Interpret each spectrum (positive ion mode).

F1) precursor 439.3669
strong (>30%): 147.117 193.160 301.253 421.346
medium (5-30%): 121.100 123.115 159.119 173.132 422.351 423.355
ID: No formula scored well. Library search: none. tR 13.0 min.

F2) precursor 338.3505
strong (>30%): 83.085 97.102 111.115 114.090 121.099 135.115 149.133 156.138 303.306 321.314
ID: Low-mass fragments fit 97.102 C7H13+, 83.085 C6H11+. No formula scored well. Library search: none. tR 13.0 min.

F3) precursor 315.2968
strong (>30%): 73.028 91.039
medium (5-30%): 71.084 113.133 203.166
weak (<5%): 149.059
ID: Low-mass fragments fit 113.133 C8H17+, 73.028 C3H5O2+, 71.084 C5H11+. No formula scored well. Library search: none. tR 13.0 min.

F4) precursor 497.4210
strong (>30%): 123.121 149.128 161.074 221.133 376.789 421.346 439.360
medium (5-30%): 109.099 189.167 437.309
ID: No formula scored well. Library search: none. tR 13.0 min.

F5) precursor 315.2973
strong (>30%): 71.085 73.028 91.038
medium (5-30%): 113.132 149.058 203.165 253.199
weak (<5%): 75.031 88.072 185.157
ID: Low-mass fragments fit 113.132 C8H17+, 91.038 C3H7O3+, 73.028 C3H5O2+, 71.085 C5H11+. No formula scored well. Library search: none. tR 13.0 min.

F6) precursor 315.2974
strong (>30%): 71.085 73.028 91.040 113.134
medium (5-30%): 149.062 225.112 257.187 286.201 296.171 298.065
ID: Low-mass fragments fit 113.134 C8H17+, 73.028 C3H5O2+, 71.085 C5H11+. No formula scored well. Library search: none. tR 13.1 min.

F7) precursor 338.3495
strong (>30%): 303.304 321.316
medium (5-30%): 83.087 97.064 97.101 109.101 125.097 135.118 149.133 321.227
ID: Low-mass fragments fit 135.118 C10H15+, 97.101 C7H13+, 83.087 C6H11+. No formula scored well. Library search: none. tR 13.2 min.

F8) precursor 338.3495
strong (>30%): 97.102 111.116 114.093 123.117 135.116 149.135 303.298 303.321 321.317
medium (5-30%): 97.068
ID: Low-mass fragments fit 111.116 C8H15+, 97.102 C7H13+. No formula scored well. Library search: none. tR 13.2 min.

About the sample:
Organism: Euphorbia horrida
MS platform: Maxis II q-TOF
Preparation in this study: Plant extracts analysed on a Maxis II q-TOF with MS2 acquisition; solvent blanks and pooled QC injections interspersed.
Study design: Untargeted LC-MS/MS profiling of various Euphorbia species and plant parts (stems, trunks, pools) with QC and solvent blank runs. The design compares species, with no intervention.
Material: stem
Title: Various plant parts
Tags: Euphorbia, LC-MS
